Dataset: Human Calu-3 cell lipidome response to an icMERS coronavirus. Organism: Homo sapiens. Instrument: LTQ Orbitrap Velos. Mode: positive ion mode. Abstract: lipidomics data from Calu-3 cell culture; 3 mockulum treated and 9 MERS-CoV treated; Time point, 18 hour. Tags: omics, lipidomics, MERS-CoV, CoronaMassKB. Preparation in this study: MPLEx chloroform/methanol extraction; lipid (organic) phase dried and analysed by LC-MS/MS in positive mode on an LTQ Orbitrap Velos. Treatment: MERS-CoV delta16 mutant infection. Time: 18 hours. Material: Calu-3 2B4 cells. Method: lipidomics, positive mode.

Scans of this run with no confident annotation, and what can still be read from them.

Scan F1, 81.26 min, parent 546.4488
(100.1117, 100) <C6H14N+>; (112.0263, 4); (121.0649, 6) <C8H9O+>; (133.0856, 21); (156.8403, 6)
(165.0918, 9) <C10H13O2+>; (177.1131, 7); (179.0329, 7) <C9H7O4+>; (239.0189, 4); (247.2034, 7)
(270.1591, 5); (291.2316, 9) <C19H31O2+>; (307.7083, 5); (335.2578, 7) <C21H35O3+>; (496.8943, 5)
Identity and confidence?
Best ion formula, uncertain: C34H60NO4+. This scan alone may not settle the call. Confidence 0.72.

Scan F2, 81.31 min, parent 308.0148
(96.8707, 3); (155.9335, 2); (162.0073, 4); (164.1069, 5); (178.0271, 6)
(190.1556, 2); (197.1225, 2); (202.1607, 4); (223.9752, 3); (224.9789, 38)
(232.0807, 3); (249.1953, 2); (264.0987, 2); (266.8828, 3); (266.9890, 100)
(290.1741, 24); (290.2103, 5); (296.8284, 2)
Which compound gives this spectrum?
Tentative formulas, best first: C9H11NO9P+ (score 0.28, explains 39%). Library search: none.

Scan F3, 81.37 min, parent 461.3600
(92.8751, 5); (95.0849, 7) <C7H11+>; (109.1010, 10) <C8H13+>; (123.0811, 6) <C8H11O+>; (123.1164, 6) <C9H15+>
(147.0672, 6); (149.0231, 100) <C8H5O3+>; (174.8378, 5); (179.0270, 6); (195.0997, 8)
(222.9752, 8); (243.0518, 6); (253.1395, 7); (255.1201, 10); (327.2179, 5)
(329.1619, 6); (353.4010, 6); (373.3366, 6)
Which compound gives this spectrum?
Best ion formula, uncertain: C29H49O4+. This scan alone may not settle the call. Confidence 0.79.

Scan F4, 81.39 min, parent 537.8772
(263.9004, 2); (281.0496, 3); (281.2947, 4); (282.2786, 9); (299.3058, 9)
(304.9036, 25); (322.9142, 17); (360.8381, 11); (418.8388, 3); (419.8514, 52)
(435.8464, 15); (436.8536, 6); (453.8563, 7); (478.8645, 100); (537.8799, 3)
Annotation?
Reads as inorganic or metal-containing ion. Confidence 0.80.

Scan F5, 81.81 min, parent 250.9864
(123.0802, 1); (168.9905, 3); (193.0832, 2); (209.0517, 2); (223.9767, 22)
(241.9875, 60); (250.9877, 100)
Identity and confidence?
Reads as inorganic or metal-containing ion. Confidence 0.80.

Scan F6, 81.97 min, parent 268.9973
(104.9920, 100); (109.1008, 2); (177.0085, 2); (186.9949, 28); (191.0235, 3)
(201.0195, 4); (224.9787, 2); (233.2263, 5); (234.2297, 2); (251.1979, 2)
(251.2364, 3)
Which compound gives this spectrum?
Reads as salt cluster ion (C6H9O6Na4+). Confidence 0.97.

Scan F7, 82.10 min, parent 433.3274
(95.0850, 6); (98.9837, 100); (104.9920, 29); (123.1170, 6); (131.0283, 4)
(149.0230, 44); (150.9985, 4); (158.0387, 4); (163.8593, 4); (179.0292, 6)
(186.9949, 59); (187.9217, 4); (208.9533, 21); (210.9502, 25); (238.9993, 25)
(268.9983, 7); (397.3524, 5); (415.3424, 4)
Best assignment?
Best ion formula, uncertain: C27H45O4+. This scan alone may not settle the call.

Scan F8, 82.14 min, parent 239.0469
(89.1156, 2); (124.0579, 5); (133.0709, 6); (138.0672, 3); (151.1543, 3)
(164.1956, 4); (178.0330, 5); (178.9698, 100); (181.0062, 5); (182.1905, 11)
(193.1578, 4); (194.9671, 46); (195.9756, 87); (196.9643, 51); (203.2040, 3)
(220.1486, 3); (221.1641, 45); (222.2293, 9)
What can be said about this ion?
Reads as inorganic or metal-containing ion. Confidence 0.80.

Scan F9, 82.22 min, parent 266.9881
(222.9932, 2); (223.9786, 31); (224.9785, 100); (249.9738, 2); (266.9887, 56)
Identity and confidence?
Reads as inorganic or metal-containing ion. Confidence 0.80.

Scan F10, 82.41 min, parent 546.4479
(100.1115, 100) <C6H14N+>; (133.0859, 17); (142.1643, 5); (164.8134, 6); (165.0899, 7) <C10H13O2+>
(205.0042, 7); (271.1926, 6); (274.9064, 6); (291.2310, 20) <C19H31O2+>; (312.0542, 5)
(320.0236, 5); (403.2340, 7); (453.0489, 5); (474.5625, 6); (485.8546, 6)
(546.4418, 18)
Which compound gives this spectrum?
Best ion formula, uncertain: C34H60NO4+. This scan alone may not settle the call. Confidence 0.78.

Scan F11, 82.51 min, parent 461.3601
(109.1008, 6) <C8H13+>; (123.1169, 6) <C9H15+>; (149.0230, 100) <C8H5O3+>; (161.9953, 6); (179.0266, 11)
(181.0847, 7) <C10H13O3+>; (195.0987, 7); (207.9666, 6); (222.9770, 9); (243.0899, 6)
(255.1195, 13); (329.1681, 6); (373.3369, 7); (380.2331, 5); (401.2531, 7)
(403.2242, 5); (443.3900, 6); (461.3534, 47)
What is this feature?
Best ion formula, uncertain: C29H49O4+. Confidence 0.72.
Chance of each structure for C29H48O4 [M+H]+: 1-O-decyl 2-O-undecyl benzene-1,2-dicarboxylate, CCCCCCCCCCCOC(=O)c1ccccc1C(=O)OCCCCCCCCCC (0.13); 1-O-decyl 2-O-(9-methyldecyl) benzene-1,2-dicarboxylate, CCCCCCCCCCOC(=O)c1ccccc1C(=O)OCCCCCCCCC(C)C (0.05); 1-O-hexadecyl 2-O-(3-methylbutyl) benzene-1,2-dicarboxylate, CCCCCCCCCCCCCCCCOC(=O)c1ccccc1C(=O)OCCC(C)C (0.03); not listed (0.79)

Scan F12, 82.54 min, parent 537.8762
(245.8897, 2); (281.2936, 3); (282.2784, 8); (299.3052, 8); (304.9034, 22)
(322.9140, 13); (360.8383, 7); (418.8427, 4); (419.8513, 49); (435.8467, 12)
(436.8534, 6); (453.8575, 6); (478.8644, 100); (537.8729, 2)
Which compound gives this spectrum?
Reads as inorganic or metal-containing ion. Confidence 0.80.

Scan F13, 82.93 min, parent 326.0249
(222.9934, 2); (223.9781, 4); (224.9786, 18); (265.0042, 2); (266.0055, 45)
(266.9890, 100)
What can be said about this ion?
Neutral losses: C2H4O2 to 266.0055. Tentative formulas, best first: C12H12N3O4S2+ (score 0.84, explains 91%). Top candidate: [M+H]+ of C12H11N3O4S2. Assuming C12H12N3O4S2+: assigned ions: 266.9890 C10H7N2O3S2+, 266.0055 C10H8N3O2S2+, 224.9786 C8H5N2O2S2+, 223.9781 C4H6N3O4S2+. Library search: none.

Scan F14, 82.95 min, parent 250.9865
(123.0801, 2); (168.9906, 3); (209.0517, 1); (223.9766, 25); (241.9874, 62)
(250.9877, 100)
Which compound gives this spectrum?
Reads as inorganic or metal-containing ion. Confidence 0.80.

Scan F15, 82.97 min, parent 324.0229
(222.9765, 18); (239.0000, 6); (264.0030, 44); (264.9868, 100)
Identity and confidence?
Neutral losses: C2H4O2 to 264.0030. Tentative formulas, best first: C11H12NNaO7P+ (score 0.37, explains 83%). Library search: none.

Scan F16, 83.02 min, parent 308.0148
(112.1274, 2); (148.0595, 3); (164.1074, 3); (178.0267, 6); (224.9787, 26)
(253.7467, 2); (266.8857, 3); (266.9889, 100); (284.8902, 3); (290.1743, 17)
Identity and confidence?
Tentative formulas, best first: C9H11NO9P+ (score 0.77, explains 61%); C11H11KNO7+ (score 0.08, explains 61%). Top candidate: [M+H]+ of C9H10NO9P. Assuming C9H11NO9P+: assigned ions: 266.9889 C7H8O9P+, 224.9787 C5H6O8P+, 178.0267 C5H9NO4P+. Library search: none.

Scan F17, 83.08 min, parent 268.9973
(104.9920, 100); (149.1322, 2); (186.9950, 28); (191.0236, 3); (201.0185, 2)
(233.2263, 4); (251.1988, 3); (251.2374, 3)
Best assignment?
Reads as salt cluster ion (C6H9O6Na4+). Confidence 0.97.

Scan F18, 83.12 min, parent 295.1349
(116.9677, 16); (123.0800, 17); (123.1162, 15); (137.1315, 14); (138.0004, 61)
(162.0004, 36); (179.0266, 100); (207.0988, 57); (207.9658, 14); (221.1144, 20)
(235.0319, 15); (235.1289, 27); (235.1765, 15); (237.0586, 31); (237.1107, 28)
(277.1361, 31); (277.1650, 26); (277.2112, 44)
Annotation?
Low-mass fragments fit 137.1315 C10H17+, 123.1162 C9H15+. Formula: undetermined. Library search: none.

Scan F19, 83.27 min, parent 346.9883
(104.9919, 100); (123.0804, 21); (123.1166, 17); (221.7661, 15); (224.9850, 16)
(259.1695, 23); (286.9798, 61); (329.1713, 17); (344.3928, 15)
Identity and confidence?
Low-mass fragments fit 123.1166 C9H15+, 123.0804 C8H11O+. Formula: undetermined. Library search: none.

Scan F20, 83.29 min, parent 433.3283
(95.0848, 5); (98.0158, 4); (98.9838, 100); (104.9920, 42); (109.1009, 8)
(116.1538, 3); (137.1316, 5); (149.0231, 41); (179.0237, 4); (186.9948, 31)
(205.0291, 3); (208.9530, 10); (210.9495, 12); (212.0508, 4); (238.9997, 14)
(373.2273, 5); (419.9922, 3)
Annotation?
Composition C27H45O4+; not identified further. This scan alone may not settle the call.

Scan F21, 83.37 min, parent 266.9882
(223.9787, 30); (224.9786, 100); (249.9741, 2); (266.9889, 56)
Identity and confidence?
Reads as inorganic or metal-containing ion. Confidence 0.80.

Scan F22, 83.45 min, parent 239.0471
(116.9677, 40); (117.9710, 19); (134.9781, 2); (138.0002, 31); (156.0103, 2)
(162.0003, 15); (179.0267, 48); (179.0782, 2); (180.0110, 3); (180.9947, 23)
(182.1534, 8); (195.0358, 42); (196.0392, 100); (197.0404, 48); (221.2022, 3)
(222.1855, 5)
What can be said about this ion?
Reads as inorganic or metal-containing ion. This scan alone may not settle the call. Confidence 0.78.

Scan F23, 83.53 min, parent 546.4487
(100.1117, 100) <C6H14N+>; (130.1206, 6); (133.0860, 24); (209.1207, 9); (291.2318, 16) <C19H31O2+>
(299.8804, 5); (363.1566, 5); (387.3018, 6); (412.1084, 7); (425.0048, 6)
(430.2724, 6); (528.4799, 6); (546.4473, 13) <precursor>
Annotation?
Best ion formula, uncertain: C34H60NO4+. This scan alone may not settle the call. Confidence 0.78.

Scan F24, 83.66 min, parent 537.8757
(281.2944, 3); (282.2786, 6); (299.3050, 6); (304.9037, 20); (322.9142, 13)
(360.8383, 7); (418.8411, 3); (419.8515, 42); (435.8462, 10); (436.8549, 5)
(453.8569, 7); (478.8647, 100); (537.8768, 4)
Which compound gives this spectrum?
Reads as inorganic or metal-containing ion. Confidence 0.80.

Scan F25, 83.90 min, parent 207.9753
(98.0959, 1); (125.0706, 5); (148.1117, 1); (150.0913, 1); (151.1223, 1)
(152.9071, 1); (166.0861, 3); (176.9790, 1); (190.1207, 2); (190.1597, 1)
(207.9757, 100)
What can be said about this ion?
Formula: undetermined. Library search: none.
